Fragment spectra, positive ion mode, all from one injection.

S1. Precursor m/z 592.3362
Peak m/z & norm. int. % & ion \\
592.3340 & 100 & C29H46N5O8+ precursor \\
136.0757 & 72 & C8H10NO+ \\
181.0974 & 55 & C9H13N2O2+ \\
233.1287 & 52 & C13H17N2O2+ \\
173.1285 & 48 & C8H17N2O2+ \\
261.1234 & 45 & C14H17N2O3+ \\
201.1236 & 36 & C9H17N2O3+ \\
199.1077 & 35 & C9H15N2O3+ \\
362.1715 & 34 & C18H24N3O5+ \\
344.1602 & 33 & C18H22N3O4+ \\
429.2698 & 27 & C20H37N4O6+ \\
171.1128 & 26 & C8H15N2O2+ \\
443.2296 & 24 & C23H31N4O5+ \\
280.1646 & 21 & C14H22N3O3+ \\
461.2377 & 20 & C23H33N4O6+ \\
231.1703 & 18 & C11H23N2O3+ \\
183.1129 & 17 & C9H15N2O2+ \\
433.2459 & 13 & C22H33N4O5+ \\
Annotation?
Ion formula probably C29H46N5O8+. Class: Polypeptides. (p = 0.63). RT = 2.6 min.
Chance of each structure for C29H45N5O8 [M+H]+: 0.14 Gluten exorphin C, CCC(C)C(NC(=O)C1CCCN1C(=O)C(N)Cc1ccc(O)cc1)C(=O)NC(CO)C(=O)NC(CC(C)C)C(=O)O | 0.86 none of these

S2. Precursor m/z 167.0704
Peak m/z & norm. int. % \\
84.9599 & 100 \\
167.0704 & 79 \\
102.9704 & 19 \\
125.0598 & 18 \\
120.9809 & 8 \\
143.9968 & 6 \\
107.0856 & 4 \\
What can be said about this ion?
Ion C9H11O3+, likely [M+H]+ of C9H10O3; structure open. Some main peaks are unassigned, so the spectrum may be mixed. RT = 2.4 min

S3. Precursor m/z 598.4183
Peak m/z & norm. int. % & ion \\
210.1491 & 100 & C12H20NO2+ \\
598.4182 & 67 & C30H56N5O7+ precursor \\
182.1541 & 24 & C11H20NO+ \\
337.2122 & 24 & C18H29N2O4+ \\
580.4078 & 24 & C30H54N5O6+ (loss of H2O) \\
228.1602 & 20 & C12H22NO3+ \\
209.1653 & 19 & C12H21N2O+ \\
100.1121 & 17 & C6H14N+ \\
354.2402 & 15 &  \\
581.3889 & 14 & C30H53N4O7+ (loss of NH3) \\
336.2294 & 12 & C18H30N3O3+ \\
244.2021 & 11 & C12H26N3O2+ \\
227.1759 & 10 & C12H23N2O2+ \\
471.3537 & 9 & C24H47N4O5+ \\
355.2228 & 9 & C18H31N2O5+ \\
128.0708 & 8 & C6H10NO2+ \\
563.3806 & 8 & C30H51N4O6+ (loss of H2O + NH3) \\
453.3406 & 8 &  \\
What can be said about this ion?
Ion C30H56N5O7+, likely [M+H]+ of C30H55N5O7; structure open. (p = 0.89). RT = 2.6 min

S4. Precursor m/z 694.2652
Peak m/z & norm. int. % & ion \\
249.0869 & 100 & C12H13N2O4+ \\
226.1188 & 89 & C10H16N3O3+ \\
451.1461 & 82 &  \\
346.1036 & 70 &  \\
433.1356 & 66 &  \\
277.0815 & 57 & C13H13N2O5+ \\
364.1144 & 46 &  \\
259.0711 & 33 & C13H11N2O4+ \\
114.0550 & 29 & C5H8NO2+ \\
415.1250 & 25 &  \\
423.1512 & 24 &  \\
328.0926 & 23 & C16H14N3O5+ \\
121.0284 & 22 & C7H5O2+ \\
162.0551 & 17 & C9H8NO2+ \\
113.0710 & 13 & C5H9N2O+ \\
405.1407 & 12 &  \\
676.2574 & 11 & C29H38N7O12+ (loss of H2O) \\
231.0764 & 9 & C12H11N2O3+ \\
Which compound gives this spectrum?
Ion C29H40N7O13+, likely [M+H]+ of C29H39N7O13; structure open. (p = 0.85). RT = 2.4 min

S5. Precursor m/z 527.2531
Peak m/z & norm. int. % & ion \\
295.1106 & 100 & C14H19N2O3S+ \\
267.1160 & 92 &  \\
231.1129 & 65 & C13H15N2O2+ \\
203.1179 & 59 & C12H15N2O+ \\
396.1591 & 28 & C18H26N3O5S+ \\
120.0809 & 20 & C8H10N+ \\
158.0966 & 17 & C11H12N+ \\
215.1390 & 16 & C10H19N2O3+ \\
509.2433 & 16 & C24H37N4O6S+ (loss of H2O) \\
233.1497 & 15 & C10H21N2O4+ \\
175.0866 & 13 & C10H11N2O+ \\
332.1606 & 13 & C17H22N3O4+ \\
186.0915 & 11 & C12H12NO+ \\
130.0322 & 10 & C5H8NOS+ \\
378.1483 & 9 & C18H24N3O4S+ \\
527.2527 & 9 & C24H39N4O7S+ precursor \\
148.0429 & 8 & C5H10NO2S+ \\
132.1021 & 8 & C6H14NO2+ \\
Identity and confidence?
Ion C24H39N4O7S+, likely [M+H]+ of C24H38N4O7S; structure open. (p = 0.82). RT = 2.6 min

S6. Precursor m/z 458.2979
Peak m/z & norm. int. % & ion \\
86.0966 & 100 & C5H12N+ \\
256.1656 & 32 & C12H22N3O3+ \\
200.1395 & 19 & C9H18N3O2+ \\
327.2022 & 19 & C15H27N4O4+ \\
214.1185 & 16 & C9H16N3O3+ \\
143.0816 & 14 & C6H11N2O2+ \\
228.1347 & 12 & C10H18N3O3+ \\
185.1290 & 11 & C9H17N2O2+ \\
203.1396 & 10 & C9H19N2O3+ \\
211.1445 & 10 & C11H19N2O2+ \\
186.1247 & 9 & C8H16N3O2+ \\
299.2079 & 9 & C14H27N4O3+ \\
157.1337 & 9 & C8H17N2O+ \\
245.1858 & 8 & C12H25N2O3+ \\
132.1021 & 7 & C6H14NO2+ \\
169.0977 & 5 & C8H13N2O2+ \\
115.0866 & 5 & C5H11N2O+ \\
183.1133 & 5 & C9H15N2O2+ \\
Which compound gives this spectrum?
Ion C21H40N5O6+, likely [M+H]+ of C21H39N5O6; structure open. (p = 0.82). RT = 2.5 min

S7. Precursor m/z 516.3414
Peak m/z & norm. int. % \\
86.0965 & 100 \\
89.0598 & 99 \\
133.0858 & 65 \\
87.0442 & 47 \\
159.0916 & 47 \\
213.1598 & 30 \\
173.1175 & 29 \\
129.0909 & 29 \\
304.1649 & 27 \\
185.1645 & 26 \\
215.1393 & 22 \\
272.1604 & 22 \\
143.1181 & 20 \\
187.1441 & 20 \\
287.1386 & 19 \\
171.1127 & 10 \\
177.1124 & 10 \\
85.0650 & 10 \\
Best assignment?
By mass alone: 173.1175 C9H17O3+, 159.0916 C10H11N2+, 143.1181 C7H15N2O+, 89.0598 C4H9O2+, 87.0442 C4H7O2+, 86.0965 C5H12N+, 85.0650 C5H9O+. Possible markers: 159.0916 (tryptophan immonium), 89.0598 (polyethylene glycol unit), 86.0965 (leucine or isoleucine immonium). RT = 2.9 min

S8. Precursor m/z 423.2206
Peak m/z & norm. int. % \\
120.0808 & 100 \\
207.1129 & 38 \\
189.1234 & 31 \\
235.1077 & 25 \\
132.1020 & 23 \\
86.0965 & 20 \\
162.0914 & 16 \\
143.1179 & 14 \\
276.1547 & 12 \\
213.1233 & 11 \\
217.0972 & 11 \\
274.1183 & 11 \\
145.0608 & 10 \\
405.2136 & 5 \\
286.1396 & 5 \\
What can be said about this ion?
By mass alone: 145.0608 C5H9N2O3+, 120.0808 C8H10N+, 86.0965 C5H12N+. Possible markers: 120.0808 (phenylalanine immonium), 86.0965 (leucine or isoleucine immonium). Ranked ion formulas (unconfirmed): C15H31N6O8+ (score 0.14, explains 97%). RT = 2.3 min

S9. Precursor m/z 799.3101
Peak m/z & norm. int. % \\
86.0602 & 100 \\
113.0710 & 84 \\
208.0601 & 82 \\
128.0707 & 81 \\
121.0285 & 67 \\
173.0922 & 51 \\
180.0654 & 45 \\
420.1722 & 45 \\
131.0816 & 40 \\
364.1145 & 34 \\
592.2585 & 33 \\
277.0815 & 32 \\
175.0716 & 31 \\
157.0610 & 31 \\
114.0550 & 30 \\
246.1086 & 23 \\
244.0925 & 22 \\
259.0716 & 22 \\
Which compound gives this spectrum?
By mass alone: 173.0922 C7H13N2O3+, 157.0610 C6H9N2O3+, 131.0816 C5H11N2O2+, 128.0707 C6H10NO2+, 114.0550 C5H8NO2+, 113.0710 C5H9N2O+, 86.0602 C4H8NO+. RT = 2.3 min

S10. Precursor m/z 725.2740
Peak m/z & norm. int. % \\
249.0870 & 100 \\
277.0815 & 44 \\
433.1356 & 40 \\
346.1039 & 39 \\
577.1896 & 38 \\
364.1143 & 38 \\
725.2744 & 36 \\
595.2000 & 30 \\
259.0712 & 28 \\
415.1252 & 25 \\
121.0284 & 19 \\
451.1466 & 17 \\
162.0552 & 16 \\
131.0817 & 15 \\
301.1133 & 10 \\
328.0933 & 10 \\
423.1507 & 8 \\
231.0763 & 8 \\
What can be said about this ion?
Ranked ion formulas (unconfirmed): C28H45N4O18+ (score 0.78, explains 100%); C33H45N2O16+ (score 0.14, explains 100%). The first would be C28H44N4O18 as [M+H]+. If C28H45N4O18+: fragment formulas: 595.2000 C23H35N2O16+, 577.1896 C23H33N2O15+, 451.1466 C18H27O13+, 433.1356 C18H25O12+, 415.1252 C18H23O11+, 346.1039 C16H16N3O6+, 328.0933 C16H14N3O5+, 277.0815 C13H13N2O5+, 259.0712 C13H11N2O4+, 249.0870 C12H13N2O4+, 231.0763 C12H11N2O3+, 162.0552 C9H8NO2+, 131.0817 C5H11N2O2+, 121.0284 C7H5O2+. RT = 2.8 min

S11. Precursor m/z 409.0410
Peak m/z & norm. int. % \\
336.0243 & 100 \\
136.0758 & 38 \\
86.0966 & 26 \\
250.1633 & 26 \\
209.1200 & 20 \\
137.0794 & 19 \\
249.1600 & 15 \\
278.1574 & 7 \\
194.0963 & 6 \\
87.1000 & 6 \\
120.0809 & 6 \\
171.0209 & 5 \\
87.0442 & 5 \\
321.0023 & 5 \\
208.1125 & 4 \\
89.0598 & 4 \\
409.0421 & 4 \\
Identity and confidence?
By mass alone: 136.0758 C8H10NO+, 120.0809 C8H10N+, 86.0966 C5H12N+. Possible markers: 136.0758 (tyrosine immonium), 86.0966 (leucine or isoleucine immonium). RT = 2.6 min

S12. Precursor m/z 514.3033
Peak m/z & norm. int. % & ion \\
514.3036 & 100 & C27H40N5O5+ precursor \\
159.0919 & 86 & C10H11N2+ \\
401.2190 & 83 & C21H29N4O4+ \\
284.1388 & 77 & C16H18N3O2+ \\
86.0966 & 71 & C5H12N+ \\
287.1386 & 67 & C16H19N2O3+ \\
304.1659 & 57 & C16H22N3O3+ \\
256.1446 & 55 & C15H18N3O+ \\
125.0710 & 54 & C6H9N2O+ \\
211.1441 & 43 & C11H19N2O2+ \\
183.1495 & 43 & C10H19N2O+ \\
185.1652 & 22 & C10H21N2O+ \\
397.2257 & 17 &  \\
213.1600 & 15 & C11H21N2O2+ \\
144.0806 & 14 & C10H10N+ \\
98.0599 & 13 & C5H8NO+ \\
302.1494 & 13 & C16H20N3O3+ \\
120.0812 & 12 & C8H10N+ \\
Annotation?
Ion C27H40N5O5+, likely [M+H]+ of C27H39N5O5; structure open. (p = 0.83). RT = 2.9 min

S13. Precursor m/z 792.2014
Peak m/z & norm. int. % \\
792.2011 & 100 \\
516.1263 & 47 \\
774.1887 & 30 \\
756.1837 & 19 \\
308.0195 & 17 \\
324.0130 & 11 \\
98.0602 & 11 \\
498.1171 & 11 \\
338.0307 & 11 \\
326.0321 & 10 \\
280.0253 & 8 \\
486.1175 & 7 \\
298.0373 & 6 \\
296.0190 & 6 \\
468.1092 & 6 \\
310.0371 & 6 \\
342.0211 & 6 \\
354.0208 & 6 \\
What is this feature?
Losses from the precursor: H2O to 774.1887. By mass alone: 98.0602 C5H8NO+. RT = 2.4 min

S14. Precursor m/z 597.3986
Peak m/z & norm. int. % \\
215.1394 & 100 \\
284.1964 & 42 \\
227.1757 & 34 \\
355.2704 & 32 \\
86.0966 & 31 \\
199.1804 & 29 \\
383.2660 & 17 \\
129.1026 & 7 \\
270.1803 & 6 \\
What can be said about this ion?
By mass alone: 129.1026 C6H13N2O+, 86.0966 C5H12N+. Possible markers: 86.0966 (leucine or isoleucine immonium). RT = 2.9 min

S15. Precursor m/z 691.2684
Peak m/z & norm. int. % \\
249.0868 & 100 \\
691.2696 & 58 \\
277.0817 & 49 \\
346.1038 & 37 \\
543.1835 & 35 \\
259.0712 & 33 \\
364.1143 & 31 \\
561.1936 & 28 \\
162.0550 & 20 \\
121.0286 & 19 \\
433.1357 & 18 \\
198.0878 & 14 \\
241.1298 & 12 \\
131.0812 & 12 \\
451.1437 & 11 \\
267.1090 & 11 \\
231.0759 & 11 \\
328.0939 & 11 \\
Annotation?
By mass alone: 131.0812 C5H11N2O2+. RT = 2.6 min

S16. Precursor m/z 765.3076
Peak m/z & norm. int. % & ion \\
249.0870 & 100 & C12H13N2O4+ \\
98.0602 & 85 & C5H8NO+ \\
346.1045 & 61 &  \\
277.0815 & 59 & C13H13N2O5+ \\
364.1134 & 53 &  \\
593.2202 & 40 &  \\
259.0713 & 39 & C13H11N2O4+ \\
765.2997 & 30 & C32H45N8O14+ precursor \\
433.1373 & 28 &  \\
415.1238 & 26 &  \\
575.2114 & 26 &  \\
121.0285 & 22 & C7H5O2+ \\
230.1133 & 20 & C9H16N3O4+ \\
328.0931 & 17 &  \\
115.0866 & 16 & C5H11N2O+ \\
451.1473 & 15 &  \\
423.1504 & 13 &  \\
86.0603 & 13 & C4H8NO+ \\
Which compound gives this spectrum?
Ion C32H45N8O14+, likely [M+H]+ of C32H44N8O14; structure open. (p = 0.77). RT = 2.7 min

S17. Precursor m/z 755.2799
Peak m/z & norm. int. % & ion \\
257.0556 & 100 & C13H9N2O4+ \\
344.0881 & 98 &  \\
247.0712 & 80 & C12H11N2O4+ \\
249.0870 & 77 & C12H13N2O4+ \\
131.0816 & 72 & C5H11N2O2+ \\
326.0770 & 53 & C16H12N3O5+ \\
113.0710 & 52 & C5H9N2O+ \\
609.2164 & 47 &  \\
275.0660 & 45 & C13H11N2O5+ \\
246.1084 & 45 & C9H16N3O5+ \\
333.1407 & 42 &  \\
114.0552 & 41 & C5H8NO2+ \\
277.0815 & 39 & C13H13N2O5+ \\
86.0602 & 38 & C4H8NO+ \\
607.1992 & 36 &  \\
431.1190 & 34 &  \\
206.0451 & 31 & C10H8NO4+ \\
413.1093 & 30 &  \\
Best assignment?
Ion C30H43N8O15+, likely [M+H]+ of C30H42N8O15; structure open. (p = 0.80). RT = 2.4 min

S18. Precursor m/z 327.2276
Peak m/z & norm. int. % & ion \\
327.2264 & 100 & C17H31N2O4+ precursor \\
282.1695 & 96 & C15H24NO4+ (loss of C2H7N) \\
264.1598 & 81 & C15H22NO3+ (loss of C2H9NO) \\
246.1488 & 46 & C15H20NO2+ (loss of C2H11NO2) \\
98.9843 & 41 &  \\
265.1437 & 11 &  \\
247.1323 & 11 &  \\
86.0967 & 10 & C5H12N+ \\
105.0704 & 9 & C8H9+ \\
123.0425 & 8 &  \\
117.0911 & 6 & C6H13O2+ \\
81.0700 & 6 & C6H9+ \\
219.1385 & 6 & C14H19O2+ \\
123.0805 & 5 & C8H11O+ \\
113.0603 & 5 & C6H9O2+ \\
109.0649 & 5 & C7H9O+ \\
109.1491 & 5 &  \\
What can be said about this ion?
Ion formula probably C17H31N2O4+. (p = 0.58). RT = 2.9 min

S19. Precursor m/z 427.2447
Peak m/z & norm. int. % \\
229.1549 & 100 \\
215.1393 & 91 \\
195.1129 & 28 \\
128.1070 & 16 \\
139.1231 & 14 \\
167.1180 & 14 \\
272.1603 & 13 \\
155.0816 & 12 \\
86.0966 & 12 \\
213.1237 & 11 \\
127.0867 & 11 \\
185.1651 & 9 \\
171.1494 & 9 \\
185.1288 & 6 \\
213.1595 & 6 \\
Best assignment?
By mass alone: 171.1494 C9H19N2O+, 155.0816 C7H11N2O2+, 139.1231 C8H15N2+, 127.0867 C6H11N2O+, 86.0966 C5H12N+. Ranked ion formulas (unconfirmed): C21H35N2O7+ (score 0.29, explains 93%). RT = 2.2 min

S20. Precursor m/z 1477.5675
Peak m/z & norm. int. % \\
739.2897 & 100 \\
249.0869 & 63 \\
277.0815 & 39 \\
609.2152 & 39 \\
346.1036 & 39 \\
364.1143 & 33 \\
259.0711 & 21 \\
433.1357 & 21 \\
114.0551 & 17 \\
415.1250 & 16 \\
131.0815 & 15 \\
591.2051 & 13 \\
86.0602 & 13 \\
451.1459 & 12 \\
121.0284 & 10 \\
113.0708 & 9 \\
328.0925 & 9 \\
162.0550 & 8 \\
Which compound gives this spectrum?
Possibly a dimer of the ion at 739.2897. By mass alone: 131.0815 C5H11N2O2+, 114.0551 C5H8NO2+, 113.0708 C5H9N2O+, 86.0602 C4H8NO+. RT = 2.4 min

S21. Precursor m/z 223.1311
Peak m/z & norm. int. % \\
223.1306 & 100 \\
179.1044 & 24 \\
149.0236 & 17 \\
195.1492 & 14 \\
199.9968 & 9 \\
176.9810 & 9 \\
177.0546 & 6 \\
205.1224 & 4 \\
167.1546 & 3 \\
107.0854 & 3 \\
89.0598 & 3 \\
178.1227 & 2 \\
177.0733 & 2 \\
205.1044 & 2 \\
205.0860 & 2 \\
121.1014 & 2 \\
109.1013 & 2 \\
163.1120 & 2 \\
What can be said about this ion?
By mass alone: 163.1120 C11H15O+, 109.1013 C8H13+, 107.0854 C8H11+, 89.0598 C4H9O2+. RT = 2.9 min

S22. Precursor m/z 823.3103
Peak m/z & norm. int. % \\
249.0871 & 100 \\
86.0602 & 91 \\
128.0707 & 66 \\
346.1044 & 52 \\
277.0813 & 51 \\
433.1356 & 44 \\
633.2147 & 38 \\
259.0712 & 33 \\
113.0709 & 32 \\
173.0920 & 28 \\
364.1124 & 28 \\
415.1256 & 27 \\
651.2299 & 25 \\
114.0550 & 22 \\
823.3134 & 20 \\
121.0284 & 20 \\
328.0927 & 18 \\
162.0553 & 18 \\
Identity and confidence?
By mass alone: 173.0920 C7H13N2O3+, 128.0707 C6H10NO2+, 114.0550 C5H8NO2+, 113.0709 C5H9N2O+, 86.0602 C4H8NO+. RT = 2.9 min

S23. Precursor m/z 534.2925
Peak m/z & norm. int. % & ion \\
213.1234 & 100 & C10H17N2O3+ \\
187.1079 & 24 & C8H15N2O3+ \\
86.0966 & 21 & C5H12N+ \\
103.0389 & 15 & C4H7O3+ \\
89.0597 & 13 &  \\
116.0707 & 12 & C5H10NO2+ \\
133.0860 & 10 &  \\
326.2074 & 7 & C16H28N3O4+ \\
231.1128 & 6 & C13H15N2O2+ \\
211.1441 & 6 & C11H19N2O2+ \\
87.0441 & 4 & C4H7O2+ \\
120.0808 & 4 & C8H10N+ \\
What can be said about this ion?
Ion C26H40N5O7+, likely [M+H]+ of C26H39N5O7; structure open. (p = 0.87). RT = 2.3 min

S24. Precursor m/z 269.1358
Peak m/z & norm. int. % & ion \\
177.0888 & 100 & C9H14NaO2+ (loss of C3H8O3) \\
237.1098 & 73 & C11H18NaO4+ (loss of CH4O) \\
269.1356 & 71 & C12H22NaO5+ precursor \\
251.1253 & 25 & C12H20NaO4+ (loss of H2O) \\
113.0210 & 23 & C3H6NaO3+ \\
115.0367 & 15 & C3H8NaO3+ \\
162.1017 & 12 &  \\
171.0208 & 5 &  \\
125.0960 & 4 & C8H13O+ \\
Identity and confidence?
Ion formula probably C12H22NaO5+. (p = 0.51). RT = 2.6 min

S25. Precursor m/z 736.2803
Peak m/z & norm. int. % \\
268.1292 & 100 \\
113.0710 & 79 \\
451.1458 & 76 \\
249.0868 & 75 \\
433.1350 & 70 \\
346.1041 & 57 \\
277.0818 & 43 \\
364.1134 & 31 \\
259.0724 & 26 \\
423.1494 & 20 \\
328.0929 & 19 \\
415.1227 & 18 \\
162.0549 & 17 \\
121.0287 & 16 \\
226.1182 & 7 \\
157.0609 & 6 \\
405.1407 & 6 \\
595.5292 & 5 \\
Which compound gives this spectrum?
By mass alone: 157.0609 C6H9N2O3+, 113.0710 C5H9N2O+. RT = 2.8 min

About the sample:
Organism: Amycolatopsis
Mass spectrometer: Q-Exactive
Preparation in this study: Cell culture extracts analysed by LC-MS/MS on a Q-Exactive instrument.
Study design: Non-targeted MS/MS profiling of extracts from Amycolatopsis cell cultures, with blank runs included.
Material: cell culture extract
Method: Q-Exactive LC-MS/MS
Project: Amycolatopsis Extracts
Tags: Amycolatopsis, LC-MS/MS, extracts
